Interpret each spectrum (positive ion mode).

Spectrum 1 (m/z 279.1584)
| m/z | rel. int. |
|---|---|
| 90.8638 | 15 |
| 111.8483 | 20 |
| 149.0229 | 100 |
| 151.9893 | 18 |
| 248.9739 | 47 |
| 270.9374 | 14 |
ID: Ion formula probably C16H23O4+. A better scan would help confirm this. tR 3.7 min.

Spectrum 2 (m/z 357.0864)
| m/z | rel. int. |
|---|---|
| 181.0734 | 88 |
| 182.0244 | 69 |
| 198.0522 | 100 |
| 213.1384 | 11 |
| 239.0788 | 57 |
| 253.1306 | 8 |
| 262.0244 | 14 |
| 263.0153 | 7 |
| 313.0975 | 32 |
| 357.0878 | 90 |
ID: Likely Penicillin G, CC1(C)SC2C(NC(=O)Cc3ccccc3)C(=O)N2C1C(=O)O or a close isomer (C16H18N2O4S, [M+Na]+). Class: Peptidomimetics. tR 3.8 min.
Peak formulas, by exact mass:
- 181.0734 C10H10N2Na+
- 182.0244 C6H9NNaO2S+
- 198.0522 C10H9NNaO2+
- 213.1384 C14H17N2+
- 239.0788 C12H12N2NaO2+
- 253.1306 C14H18N2NaO+
- 313.0975 C15H18N2NaO2S+ (CO2 lost)
- 357.0878 precursor
Candidates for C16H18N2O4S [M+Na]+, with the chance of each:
- 0.88 Penicillin G, CC1(C)SC2C(NC(=O)Cc3ccccc3)C(=O)N2C1C(=O)O
- 0.12 not listed

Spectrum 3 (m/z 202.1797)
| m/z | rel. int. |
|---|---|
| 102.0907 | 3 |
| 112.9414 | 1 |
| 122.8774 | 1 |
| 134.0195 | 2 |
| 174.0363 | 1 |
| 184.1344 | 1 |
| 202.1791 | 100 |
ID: Ion formula probably C11H24NO2+. A better scan would help confirm this. tR 3.9 min.

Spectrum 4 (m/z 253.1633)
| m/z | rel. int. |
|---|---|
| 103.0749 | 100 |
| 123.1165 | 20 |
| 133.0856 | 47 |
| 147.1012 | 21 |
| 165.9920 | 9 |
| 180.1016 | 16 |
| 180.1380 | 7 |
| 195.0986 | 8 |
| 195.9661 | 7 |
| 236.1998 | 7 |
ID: [M+H]+ of C11H24O6; best candidate, uncertain: 2,5,8,11,14-Pentaoxahexadecan-16-ol, COCCOCCOCCOCCOCCO. Class: Organooxygen compounds. tR 3.9 min.
Peak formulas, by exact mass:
- 103.0749 C5H11O2+
- 123.1165 C9H15+
- 133.0856 C6H13O3+
- 147.1012 C7H15O3+
Candidates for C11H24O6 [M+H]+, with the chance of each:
- 0.61 2,5,8,11,14-Pentaoxahexadecan-16-ol, COCCOCCOCCOCCOCCO
- 0.39 not listed

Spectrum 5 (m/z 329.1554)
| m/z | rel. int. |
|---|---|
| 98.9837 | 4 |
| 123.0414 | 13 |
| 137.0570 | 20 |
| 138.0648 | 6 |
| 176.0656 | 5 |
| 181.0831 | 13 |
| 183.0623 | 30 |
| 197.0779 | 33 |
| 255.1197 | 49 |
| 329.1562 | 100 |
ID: Tentative formulas, best first: C14H26NaO7+ (96% of fragment height). tR 4.0 min.

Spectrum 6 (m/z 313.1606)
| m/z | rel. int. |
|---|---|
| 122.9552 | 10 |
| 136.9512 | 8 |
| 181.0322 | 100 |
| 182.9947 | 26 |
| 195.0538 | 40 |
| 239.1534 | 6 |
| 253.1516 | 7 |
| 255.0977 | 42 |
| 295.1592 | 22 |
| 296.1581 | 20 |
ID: Ion formula probably C14H26NaO6+. A better scan would help confirm this. Much of the strong signal is not assigned to this ion. tR 4.1 min.

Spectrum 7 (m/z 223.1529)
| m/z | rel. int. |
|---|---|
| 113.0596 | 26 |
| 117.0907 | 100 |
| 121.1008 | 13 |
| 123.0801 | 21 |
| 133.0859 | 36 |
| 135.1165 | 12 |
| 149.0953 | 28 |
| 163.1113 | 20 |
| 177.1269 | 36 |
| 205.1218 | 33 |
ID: Ion formula probably C10H23O5+. tR 4.1 min.
Peak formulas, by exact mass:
- 113.0596 C6H9O2+
- 117.0907 C6H13O2+
- 121.1008 C9H13+
- 123.0801 C8H11O+
- 133.0859 C6H13O3+ (C4H10O2 lost)
Candidates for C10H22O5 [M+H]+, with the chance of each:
- 0.24 3,6,9,12-Tetraoxatetradecan-1-ol, CCOCCOCCOCCOCCO
- 0.76 not listed

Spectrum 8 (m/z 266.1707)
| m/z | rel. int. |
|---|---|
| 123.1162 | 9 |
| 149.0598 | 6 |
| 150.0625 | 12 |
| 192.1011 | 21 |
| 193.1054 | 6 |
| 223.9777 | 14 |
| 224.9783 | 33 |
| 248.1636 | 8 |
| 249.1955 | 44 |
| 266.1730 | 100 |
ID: Ion formula probably C13H25NNaO3+. Another ion of the same compound would help confirm this. tR 4.4 min.

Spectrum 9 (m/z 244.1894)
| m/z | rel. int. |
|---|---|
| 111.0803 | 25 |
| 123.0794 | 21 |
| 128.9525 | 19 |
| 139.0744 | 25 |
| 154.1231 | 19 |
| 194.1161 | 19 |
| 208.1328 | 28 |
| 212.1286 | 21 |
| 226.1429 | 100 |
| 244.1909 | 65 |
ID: Ion formula probably C13H26NO3+. tR 4.4 min.

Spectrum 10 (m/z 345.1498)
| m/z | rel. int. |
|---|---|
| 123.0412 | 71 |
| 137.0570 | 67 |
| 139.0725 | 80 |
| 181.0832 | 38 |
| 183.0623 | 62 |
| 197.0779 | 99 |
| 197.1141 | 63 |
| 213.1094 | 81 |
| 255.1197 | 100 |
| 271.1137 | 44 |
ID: C14H26NaO8+; most likely C14H26O8 as [M+Na]+. No structure assigned. tR 4.6 min.
Peak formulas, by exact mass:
- 123.0412 C5H8NaO2+
- 137.0570 C6H10NaO2+
- 139.0725 C6H12NaO2+
- 181.0832 C8H14NaO3+
- 183.0623 C7H12NaO4+
- 197.0779 C8H14NaO4+
- 197.1141 C9H18NaO3+
- 213.1094 C9H18NaO4+
- 255.1197 C11H20NaO5+ (C3H6O3 lost)
- 271.1137 C11H20NaO6+ (C3H6O2 lost)

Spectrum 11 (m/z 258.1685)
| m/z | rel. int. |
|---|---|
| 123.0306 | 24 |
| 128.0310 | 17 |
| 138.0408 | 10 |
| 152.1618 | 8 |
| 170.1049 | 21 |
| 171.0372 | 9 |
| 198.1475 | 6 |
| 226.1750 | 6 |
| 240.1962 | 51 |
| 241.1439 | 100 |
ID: Ion formula probably C13H24NO4+. tR 4.7 min.
Peak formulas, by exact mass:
- 123.0306 C6H5NO2+•
- 198.1475 C11H20NO2+ (C2H4O2 lost)
- 241.1439 C13H21O4+ (NH3 lost)

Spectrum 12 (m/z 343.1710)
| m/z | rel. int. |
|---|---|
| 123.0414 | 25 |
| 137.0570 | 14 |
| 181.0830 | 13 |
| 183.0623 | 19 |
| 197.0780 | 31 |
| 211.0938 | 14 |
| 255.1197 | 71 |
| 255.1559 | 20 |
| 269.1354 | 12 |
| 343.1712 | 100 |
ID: Tentative formulas, best first: C15H28NaO7+ (95% of fragment height). tR 4.7 min.

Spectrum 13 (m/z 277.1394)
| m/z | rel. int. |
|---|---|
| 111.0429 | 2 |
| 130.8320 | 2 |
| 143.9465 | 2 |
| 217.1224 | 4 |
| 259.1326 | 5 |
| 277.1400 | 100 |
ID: Ion formula C14H22NaO4+; adduct and structure open. Another ion of the same compound would help confirm this. tR 4.7 min.

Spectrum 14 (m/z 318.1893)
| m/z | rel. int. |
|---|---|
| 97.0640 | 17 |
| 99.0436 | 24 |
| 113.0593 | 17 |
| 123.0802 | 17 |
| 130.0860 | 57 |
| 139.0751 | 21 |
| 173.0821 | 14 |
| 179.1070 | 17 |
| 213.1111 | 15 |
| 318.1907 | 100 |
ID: Ion formula probably C15H28NO6+. The call may need more than this one scan. tR 4.9 min.
Peak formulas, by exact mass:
- 97.0640 C6H9O+
- 99.0436 C5H7O2+
- 113.0593 C6H9O2+
- 123.0802 C8H11O+
- 139.0751 C8H11O2+
- 173.0821 C11H11NO+•
- 213.1111 C11H17O4+
- 318.1907 precursor

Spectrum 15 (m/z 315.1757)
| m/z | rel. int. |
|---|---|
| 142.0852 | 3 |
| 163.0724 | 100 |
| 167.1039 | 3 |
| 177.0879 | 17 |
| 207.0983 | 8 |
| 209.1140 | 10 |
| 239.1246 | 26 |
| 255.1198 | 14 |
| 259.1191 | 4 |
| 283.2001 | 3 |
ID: No confident match or formula. tR 5.2 min.

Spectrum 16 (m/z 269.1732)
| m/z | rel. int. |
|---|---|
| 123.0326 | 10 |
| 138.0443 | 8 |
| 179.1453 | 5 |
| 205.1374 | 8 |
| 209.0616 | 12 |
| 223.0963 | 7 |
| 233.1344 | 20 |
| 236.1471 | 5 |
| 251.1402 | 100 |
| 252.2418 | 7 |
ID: Ion formula C15H25O4+; adduct and structure open. A better scan would help confirm this. Much of the strong signal is not assigned to this ion. tR 5.2 min.

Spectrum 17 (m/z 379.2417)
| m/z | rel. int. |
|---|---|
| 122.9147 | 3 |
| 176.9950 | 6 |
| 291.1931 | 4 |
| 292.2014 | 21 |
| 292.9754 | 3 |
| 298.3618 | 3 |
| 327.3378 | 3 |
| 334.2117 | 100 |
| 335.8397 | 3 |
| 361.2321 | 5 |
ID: Tentative formulas, best first: C20H36NaO5+ (68% of fragment height). tR 5.2 min.

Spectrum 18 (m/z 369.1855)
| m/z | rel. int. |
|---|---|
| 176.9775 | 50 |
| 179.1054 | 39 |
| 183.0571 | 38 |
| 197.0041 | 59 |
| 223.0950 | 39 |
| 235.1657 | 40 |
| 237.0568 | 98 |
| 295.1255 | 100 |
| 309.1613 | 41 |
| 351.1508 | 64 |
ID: Ion formula probably C17H30NaO7+. A better scan would help confirm this. Much of the strong signal is not assigned to this ion. tR 5.3 min.

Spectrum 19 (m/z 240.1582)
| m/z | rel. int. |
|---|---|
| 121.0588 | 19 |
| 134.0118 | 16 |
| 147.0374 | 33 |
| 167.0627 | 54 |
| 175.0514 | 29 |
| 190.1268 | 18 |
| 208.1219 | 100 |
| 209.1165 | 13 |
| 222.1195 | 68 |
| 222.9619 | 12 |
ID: Ion formula C13H22NO3+; adduct and structure open. A better scan would help confirm this. Much of the strong signal is not assigned to this ion. tR 5.3 min.

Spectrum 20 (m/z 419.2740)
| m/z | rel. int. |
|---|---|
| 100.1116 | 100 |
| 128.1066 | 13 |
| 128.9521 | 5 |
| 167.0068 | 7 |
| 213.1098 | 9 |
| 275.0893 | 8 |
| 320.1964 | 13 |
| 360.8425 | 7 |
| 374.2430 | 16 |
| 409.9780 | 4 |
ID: Small ions: 128.1066 C7H14NO+, 100.1116 C6H14N+. tR 5.4 min.

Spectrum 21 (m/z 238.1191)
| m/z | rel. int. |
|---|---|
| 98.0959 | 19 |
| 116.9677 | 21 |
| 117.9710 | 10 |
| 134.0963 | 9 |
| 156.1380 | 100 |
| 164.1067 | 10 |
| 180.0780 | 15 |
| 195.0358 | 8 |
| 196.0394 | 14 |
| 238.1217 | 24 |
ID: Small ions: 164.1067 C10H14NO+, 156.1380 C9H18NO+, 134.0963 C9H12N+, 98.0959 C6H12N+. Tentative formulas, best first: C9H21NO4P+ (44% of fragment height). tR 5.7 min.

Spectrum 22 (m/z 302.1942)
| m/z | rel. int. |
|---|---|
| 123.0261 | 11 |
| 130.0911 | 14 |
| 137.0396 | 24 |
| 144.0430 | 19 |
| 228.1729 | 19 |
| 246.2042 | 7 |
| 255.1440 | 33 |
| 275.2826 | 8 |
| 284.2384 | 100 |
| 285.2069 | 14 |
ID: Ion formula probably C15H28NO5+. A better scan would help confirm this. Much of the strong signal is not assigned to this ion. tR 5.9 min.

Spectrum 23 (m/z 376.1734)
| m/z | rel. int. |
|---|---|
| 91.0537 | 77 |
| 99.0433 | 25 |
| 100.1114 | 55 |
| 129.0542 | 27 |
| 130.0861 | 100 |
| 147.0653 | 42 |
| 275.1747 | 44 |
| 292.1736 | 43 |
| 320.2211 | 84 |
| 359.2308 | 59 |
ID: Ion formula probably C20H26NO6+. A better scan would help confirm this. tR 6.0 min.
Peak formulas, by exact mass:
- 91.0537 C7H7+
- 99.0433 C5H7O2+
- 129.0542 C6H9O3+
- 147.0653 C6H11O4+

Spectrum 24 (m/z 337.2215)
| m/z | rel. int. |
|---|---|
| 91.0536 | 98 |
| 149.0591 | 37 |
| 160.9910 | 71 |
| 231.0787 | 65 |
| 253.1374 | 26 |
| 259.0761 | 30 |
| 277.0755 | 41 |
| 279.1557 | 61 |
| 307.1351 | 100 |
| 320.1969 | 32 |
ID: Mass differences fit NH3 to 320.1969. Small ions: 91.0536 C7H7+. Possible markers: 91.0536 (benzyl or tropylium). tR 6.1 min.

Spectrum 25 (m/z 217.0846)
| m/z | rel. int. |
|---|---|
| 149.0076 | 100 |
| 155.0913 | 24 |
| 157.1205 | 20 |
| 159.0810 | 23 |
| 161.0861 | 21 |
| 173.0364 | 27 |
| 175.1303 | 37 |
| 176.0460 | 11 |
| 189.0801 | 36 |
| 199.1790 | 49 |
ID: Ion formula C13H13O3+; adduct and structure open. A better scan would help confirm this. Much of the strong signal is not assigned to this ion. tR 6.2 min.

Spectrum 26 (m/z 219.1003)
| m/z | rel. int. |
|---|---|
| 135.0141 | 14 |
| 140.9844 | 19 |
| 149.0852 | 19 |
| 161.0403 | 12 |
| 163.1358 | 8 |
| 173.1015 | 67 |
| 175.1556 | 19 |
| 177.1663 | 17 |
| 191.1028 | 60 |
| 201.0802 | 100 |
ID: Ion formula C13H15O3+; adduct and structure open. A better scan would help confirm this. Much of the strong signal is not assigned to this ion. tR 6.3 min.

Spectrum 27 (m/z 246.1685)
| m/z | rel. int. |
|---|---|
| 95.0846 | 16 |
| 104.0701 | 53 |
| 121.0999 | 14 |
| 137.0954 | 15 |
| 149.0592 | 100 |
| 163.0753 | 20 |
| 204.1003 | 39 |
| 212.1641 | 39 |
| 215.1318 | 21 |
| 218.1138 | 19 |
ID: Ion formula probably C12H24NO4+. tR 6.3 min.

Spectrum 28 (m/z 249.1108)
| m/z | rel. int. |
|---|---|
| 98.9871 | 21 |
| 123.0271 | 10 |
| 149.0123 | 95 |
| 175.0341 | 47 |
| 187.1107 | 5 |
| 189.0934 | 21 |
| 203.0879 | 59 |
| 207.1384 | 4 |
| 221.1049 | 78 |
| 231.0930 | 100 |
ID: Ion formula C14H17O4+; adduct and structure open. A better scan would help confirm this. Much of the strong signal is not assigned to this ion. tR 6.5 min.

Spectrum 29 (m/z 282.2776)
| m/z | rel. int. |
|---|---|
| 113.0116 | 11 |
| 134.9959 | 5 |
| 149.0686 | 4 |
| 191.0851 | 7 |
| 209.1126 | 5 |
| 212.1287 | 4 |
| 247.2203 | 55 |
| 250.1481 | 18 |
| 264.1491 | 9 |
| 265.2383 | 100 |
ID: Ion formula probably C18H36NO+. tR 6.6 min.

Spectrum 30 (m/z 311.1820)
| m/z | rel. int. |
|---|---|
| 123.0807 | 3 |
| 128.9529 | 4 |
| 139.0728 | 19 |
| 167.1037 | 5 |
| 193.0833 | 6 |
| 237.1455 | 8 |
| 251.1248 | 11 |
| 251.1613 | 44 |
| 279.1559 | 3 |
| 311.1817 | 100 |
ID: Mass differences fit C2H4O2 to 251.1613. tR 6.6 min.

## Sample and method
Species: Homo sapiens
Mass spectrometer: LTQ Orbitrap Velos
Material: Calu-3 2B4 cells
Treatment: MERS-CoV delta35 mutant infection
Time: 0 hours
Method: lipidomics, positive mode
Study: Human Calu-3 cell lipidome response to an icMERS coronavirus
